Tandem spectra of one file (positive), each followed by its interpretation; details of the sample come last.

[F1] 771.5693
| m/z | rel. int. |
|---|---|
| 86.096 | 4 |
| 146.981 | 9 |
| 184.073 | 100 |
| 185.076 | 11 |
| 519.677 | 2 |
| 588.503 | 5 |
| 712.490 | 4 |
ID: Best ion formula, uncertain: C43H81NO8P+.

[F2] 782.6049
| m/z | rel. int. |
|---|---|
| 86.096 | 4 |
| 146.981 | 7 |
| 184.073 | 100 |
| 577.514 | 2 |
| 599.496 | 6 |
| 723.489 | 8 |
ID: Best ion formula, uncertain: C45H85NO7P+.
Peak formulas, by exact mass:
- 86.096: C5H12N+
- 184.073: C5H15NO4P+

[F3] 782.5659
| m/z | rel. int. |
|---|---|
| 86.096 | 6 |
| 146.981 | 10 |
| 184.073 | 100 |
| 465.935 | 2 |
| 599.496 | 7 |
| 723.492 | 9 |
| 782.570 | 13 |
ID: Best ion formula, uncertain: C42H82NNaO8P+.
Peak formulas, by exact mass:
- 86.096: C5H12N+
- 146.981: C2H5NaO4P+
- 599.496: C37H68NaO4+ (C5H14NO4P lost)
- 723.492: C39H73NaO8P+ (C3H9N lost)
- 782.570: C42H82NNaO8P+ precursor

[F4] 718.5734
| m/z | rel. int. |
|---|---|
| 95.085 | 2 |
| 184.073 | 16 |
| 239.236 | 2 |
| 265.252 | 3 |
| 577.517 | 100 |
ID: Ion C40H81NO7P+, likely [M+H]+ of C40H80NO7P; structure open. Likely class: Glycerophospholipids. This scan alone may not settle the call.
Peak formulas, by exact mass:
- 184.073: C5H15NO4P+
- 577.517: C37H69O4+ (C3H12NO3P lost)

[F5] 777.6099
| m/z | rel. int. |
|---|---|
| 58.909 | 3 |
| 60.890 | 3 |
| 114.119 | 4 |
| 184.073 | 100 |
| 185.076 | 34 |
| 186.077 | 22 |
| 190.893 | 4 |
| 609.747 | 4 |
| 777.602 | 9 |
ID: Best ion formula, uncertain: C42H86N2O8P+. Another ion of the same compound would help confirm this.
Peak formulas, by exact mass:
- 184.073: C5H15NO4P+
- 777.602: C42H86N2O8P+ precursor

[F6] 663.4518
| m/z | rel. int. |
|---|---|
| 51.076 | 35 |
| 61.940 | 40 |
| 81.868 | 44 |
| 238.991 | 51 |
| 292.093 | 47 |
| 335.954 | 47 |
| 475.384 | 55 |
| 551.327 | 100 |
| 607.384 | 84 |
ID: Best ion formula, uncertain: C42H64O4P+. This scan alone may not settle the call. Much of the strong signal is not assigned to this ion.

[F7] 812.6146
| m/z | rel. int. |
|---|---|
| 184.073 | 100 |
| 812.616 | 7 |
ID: Ion C46H87NO8P+, likely [M+H]+ of C46H86NO8P; structure open. Likely class: Glycerophospholipids.
Peak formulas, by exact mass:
- 184.073: C5H15NO4P+
- 812.616: C46H87NO8P+ precursor

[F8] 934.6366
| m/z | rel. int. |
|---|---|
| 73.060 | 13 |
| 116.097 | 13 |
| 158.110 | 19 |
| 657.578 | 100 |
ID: Probably PI 40:3, C49H89O13P, as [M+NH4]+.
Peak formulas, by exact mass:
- 657.578: C43H77O4+

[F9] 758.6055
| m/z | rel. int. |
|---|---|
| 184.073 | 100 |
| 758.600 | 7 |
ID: Best ion formula, uncertain: C43H85NO7P+.
Peak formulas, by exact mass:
- 184.073: C5H15NO4P+
- 758.600: C43H85NO7P+ precursor

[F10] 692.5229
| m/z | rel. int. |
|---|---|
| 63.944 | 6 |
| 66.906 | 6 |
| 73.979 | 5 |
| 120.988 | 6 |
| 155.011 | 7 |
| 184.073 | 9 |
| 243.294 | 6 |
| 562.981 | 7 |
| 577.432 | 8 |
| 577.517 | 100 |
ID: Best ion formula, uncertain: C37H75NO8P+. Likely class: Glycerophospholipids.
Peak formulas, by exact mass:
- 155.011: C3H8O5P+
- 184.073: C5H15NO4P+

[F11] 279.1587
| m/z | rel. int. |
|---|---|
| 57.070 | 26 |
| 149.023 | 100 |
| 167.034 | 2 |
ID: [M+H]+ of C16H22O4; a weak lead is Dibutyl phthalate, CCCCOC(=O)c1ccccc1C(=O)OCCCC or something close to it. Likely class: Benzene and substituted derivatives.
Possible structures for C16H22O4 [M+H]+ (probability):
- 0.55 Dibutyl phthalate, CCCCOC(=O)c1ccccc1C(=O)OCCCC
- 0.11 Diisobutyl phthalate, CC(C)COC(=O)c1ccccc1C(=O)OCC(C)C
- 0.34 not listed
Peak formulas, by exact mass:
- 57.070: C4H9+
- 149.023: C8H5O3+ (C8H18O lost)

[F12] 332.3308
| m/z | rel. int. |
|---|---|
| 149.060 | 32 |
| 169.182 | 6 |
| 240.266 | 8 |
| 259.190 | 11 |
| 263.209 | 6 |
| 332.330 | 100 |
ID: Best ion formula, uncertain: C23H42N+.

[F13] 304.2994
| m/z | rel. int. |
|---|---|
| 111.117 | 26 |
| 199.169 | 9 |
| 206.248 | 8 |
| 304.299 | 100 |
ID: Best ion formula, uncertain: C21H38N+.
Peak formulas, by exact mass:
- 111.117: C8H15+ (C13H23N lost)
- 304.299: C21H38N+ precursor

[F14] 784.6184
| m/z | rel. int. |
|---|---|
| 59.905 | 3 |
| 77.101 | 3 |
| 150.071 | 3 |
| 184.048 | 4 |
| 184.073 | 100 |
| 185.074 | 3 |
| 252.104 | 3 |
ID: Best ion formula, uncertain: C45H87NO7P+. This scan alone may not settle the call.
Peak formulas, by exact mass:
- 184.073: C5H15NO4P+

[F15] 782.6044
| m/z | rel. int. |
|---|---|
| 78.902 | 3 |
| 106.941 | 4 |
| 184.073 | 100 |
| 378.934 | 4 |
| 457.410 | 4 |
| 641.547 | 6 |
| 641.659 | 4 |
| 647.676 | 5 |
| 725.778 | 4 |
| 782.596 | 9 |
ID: Best ion formula, uncertain: C45H85NO7P+. Likely class: Glycerophospholipids.
Peak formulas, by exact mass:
- 184.073: C5H15NO4P+
- 641.547: C42H73O4+ (C3H12NO3P lost)
- 782.596: C45H85NO7P+ precursor

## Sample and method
Sample origin: Homo sapiens
Acquired on: Thermo Q Exactive Orbitrap
Preparation in this study: Monophasic extraction of cell plates with butanol-methanol 1:1; reversed-phase Acquity CSH C18 (100 x 2.1 mm, 1.7 um) on Q Exactive Orbitrap, positive mode.
Study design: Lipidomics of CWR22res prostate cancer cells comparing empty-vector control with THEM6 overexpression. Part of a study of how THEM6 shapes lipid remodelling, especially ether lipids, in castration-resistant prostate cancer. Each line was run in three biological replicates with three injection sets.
Extract: butanol-methanol 1:1
Material: prostate cancer cells
Strain: CWR22res
Genotype: THEM6 overexpression
Project: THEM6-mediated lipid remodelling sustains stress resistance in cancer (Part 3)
